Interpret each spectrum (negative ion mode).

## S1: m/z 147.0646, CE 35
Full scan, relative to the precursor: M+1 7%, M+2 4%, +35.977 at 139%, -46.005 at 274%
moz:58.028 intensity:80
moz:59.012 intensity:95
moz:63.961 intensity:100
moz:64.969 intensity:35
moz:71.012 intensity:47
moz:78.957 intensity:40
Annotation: Composition C6H11O4-; not identified further. This scan alone may not settle the call. Some main peaks are unassigned, so the spectrum may be mixed. Eluted at 3.8 min.

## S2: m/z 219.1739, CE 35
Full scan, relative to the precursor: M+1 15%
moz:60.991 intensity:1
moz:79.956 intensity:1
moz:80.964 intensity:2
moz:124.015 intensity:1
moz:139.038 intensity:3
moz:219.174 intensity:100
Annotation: Ion formula probably C15H23O-. This scan alone may not settle the call. Eluted at 3.9 min.

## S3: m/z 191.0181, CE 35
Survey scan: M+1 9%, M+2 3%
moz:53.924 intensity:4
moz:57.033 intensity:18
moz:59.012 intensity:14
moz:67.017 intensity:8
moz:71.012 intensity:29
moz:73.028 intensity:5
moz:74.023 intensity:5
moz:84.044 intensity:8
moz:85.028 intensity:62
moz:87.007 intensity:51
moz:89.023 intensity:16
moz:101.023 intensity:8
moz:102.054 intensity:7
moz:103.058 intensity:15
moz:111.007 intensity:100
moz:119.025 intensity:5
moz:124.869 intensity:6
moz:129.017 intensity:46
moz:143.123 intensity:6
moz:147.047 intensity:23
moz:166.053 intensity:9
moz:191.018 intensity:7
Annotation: Composition C6H7O7-; not identified further. Some main peaks are unassigned, so the spectrum may be mixed. Eluted at 3.9 min.

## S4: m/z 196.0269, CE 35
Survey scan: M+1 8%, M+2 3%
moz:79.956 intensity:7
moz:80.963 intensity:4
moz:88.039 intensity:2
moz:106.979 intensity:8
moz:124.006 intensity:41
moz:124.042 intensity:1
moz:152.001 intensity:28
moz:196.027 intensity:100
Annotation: C5H10NO5S-; most likely C5H11NO5S as [M-H]-. No structure assigned. Eluted at 3.9 min.

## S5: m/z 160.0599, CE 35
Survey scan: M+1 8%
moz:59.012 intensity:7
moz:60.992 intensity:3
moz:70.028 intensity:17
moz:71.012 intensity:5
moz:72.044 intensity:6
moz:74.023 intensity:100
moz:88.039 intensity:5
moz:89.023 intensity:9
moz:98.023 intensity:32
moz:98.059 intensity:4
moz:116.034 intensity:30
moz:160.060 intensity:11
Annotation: Composition C6H10NO4-; not identified further. Some main peaks are unassigned, so the spectrum may be mixed. Eluted at 3.9 min.

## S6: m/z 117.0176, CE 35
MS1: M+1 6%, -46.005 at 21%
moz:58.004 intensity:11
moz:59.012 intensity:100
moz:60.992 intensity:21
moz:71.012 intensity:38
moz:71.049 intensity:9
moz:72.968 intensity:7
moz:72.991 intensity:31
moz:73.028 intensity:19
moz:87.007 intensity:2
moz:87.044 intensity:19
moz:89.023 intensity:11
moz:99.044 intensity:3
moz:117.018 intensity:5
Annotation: Mass differences fit CO to 89.023, CO2 to 73.028, CH2O2 to 71.012. Eluted at 4.0 min.

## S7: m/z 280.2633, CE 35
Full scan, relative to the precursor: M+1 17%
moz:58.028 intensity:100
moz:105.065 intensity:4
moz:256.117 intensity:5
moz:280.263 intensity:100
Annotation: Ion formula probably C18H34NO-. Eluted at 4.1 min.

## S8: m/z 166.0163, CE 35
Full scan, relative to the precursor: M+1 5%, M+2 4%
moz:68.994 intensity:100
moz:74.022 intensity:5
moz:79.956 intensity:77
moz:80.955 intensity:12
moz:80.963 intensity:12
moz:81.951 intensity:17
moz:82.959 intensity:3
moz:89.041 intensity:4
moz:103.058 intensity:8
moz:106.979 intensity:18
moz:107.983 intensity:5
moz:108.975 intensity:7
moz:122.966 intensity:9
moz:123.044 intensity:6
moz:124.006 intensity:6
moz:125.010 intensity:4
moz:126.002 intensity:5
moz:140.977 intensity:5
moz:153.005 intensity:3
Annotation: Reads as inorganic or metal-containing ion. (p = 0.80). Eluted at 4.1 min.

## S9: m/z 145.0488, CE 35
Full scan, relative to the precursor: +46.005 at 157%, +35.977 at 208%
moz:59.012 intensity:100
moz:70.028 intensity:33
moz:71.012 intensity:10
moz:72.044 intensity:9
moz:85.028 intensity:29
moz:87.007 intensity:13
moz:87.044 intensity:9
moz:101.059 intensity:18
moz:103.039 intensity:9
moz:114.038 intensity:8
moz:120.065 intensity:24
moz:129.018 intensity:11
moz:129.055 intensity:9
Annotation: Mass differences fit CO2 to 101.059, C2H4O2 to 85.028. Eluted at 4.1 min.

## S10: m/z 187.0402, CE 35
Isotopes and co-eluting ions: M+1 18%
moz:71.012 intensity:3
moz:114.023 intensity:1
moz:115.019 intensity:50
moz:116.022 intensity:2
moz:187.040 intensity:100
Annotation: Formula candidates: C11H7O3- (58% of fragment height). Eluted at 4.1 min.

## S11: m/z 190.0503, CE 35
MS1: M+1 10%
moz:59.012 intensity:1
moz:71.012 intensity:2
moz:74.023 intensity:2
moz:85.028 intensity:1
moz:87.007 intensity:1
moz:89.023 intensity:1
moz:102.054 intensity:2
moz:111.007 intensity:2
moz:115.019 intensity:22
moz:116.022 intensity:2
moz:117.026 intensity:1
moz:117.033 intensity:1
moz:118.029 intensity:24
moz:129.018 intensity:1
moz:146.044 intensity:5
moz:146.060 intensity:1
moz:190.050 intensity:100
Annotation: C10H8NO3-; most likely C10H9NO3 as [M-H]-. No structure assigned. (p = 0.73). Eluted at 4.2 min.
Peak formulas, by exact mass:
  190.050 C10H8NO3- (precursor)
  118.029 C7H4NO- (loss of C3H4O2)

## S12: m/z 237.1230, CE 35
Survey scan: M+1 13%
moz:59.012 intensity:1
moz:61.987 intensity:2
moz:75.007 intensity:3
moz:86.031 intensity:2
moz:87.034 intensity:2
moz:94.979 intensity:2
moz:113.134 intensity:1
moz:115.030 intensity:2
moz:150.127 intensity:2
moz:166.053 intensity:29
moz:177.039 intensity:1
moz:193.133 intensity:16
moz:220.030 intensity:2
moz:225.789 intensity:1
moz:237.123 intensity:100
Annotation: Ion formula probably C12H17N2O3-. This scan alone may not settle the call. Eluted at 4.3 min.

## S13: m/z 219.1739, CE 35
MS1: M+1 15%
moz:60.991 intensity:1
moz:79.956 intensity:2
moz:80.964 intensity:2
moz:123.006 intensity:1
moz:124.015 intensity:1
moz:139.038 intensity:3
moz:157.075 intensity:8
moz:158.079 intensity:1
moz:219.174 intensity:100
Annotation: Ion formula probably C15H23O-. This scan alone may not settle the call. Eluted at 4.3 min.

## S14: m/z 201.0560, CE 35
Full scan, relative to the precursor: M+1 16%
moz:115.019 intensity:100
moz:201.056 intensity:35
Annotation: Ion formula probably C12H9O3-. (p = 0.89). Eluted at 4.3 min.

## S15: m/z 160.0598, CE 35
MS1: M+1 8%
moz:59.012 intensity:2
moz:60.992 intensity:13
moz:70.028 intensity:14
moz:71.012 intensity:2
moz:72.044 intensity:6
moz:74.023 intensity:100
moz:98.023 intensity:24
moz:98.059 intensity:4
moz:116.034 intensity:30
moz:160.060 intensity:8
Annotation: Composition C6H10NO4-; not identified further. Some main peaks are unassigned, so the spectrum may be mixed. Eluted at 4.4 min.

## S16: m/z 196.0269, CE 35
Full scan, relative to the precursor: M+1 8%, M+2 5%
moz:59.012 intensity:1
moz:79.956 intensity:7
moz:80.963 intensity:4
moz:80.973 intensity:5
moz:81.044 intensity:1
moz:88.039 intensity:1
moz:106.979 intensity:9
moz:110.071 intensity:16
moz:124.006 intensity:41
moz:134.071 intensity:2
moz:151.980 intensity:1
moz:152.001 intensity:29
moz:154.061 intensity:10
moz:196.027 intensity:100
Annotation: C5H10NO5S-; most likely C5H11NO5S as [M-H]-. No structure assigned. Eluted at 4.4 min.

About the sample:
Organism or sample type: Mus musculus
MS platform: Thermo Q Exactive Orbitrap
Treatment: 13C-glucose infusion of dam for 3 hours
Health: diabetic pregnancy (hyperglycemic)
Genotype: Akita diabetic dam
Time: embryonic day 18
Material: maternal serum
Study: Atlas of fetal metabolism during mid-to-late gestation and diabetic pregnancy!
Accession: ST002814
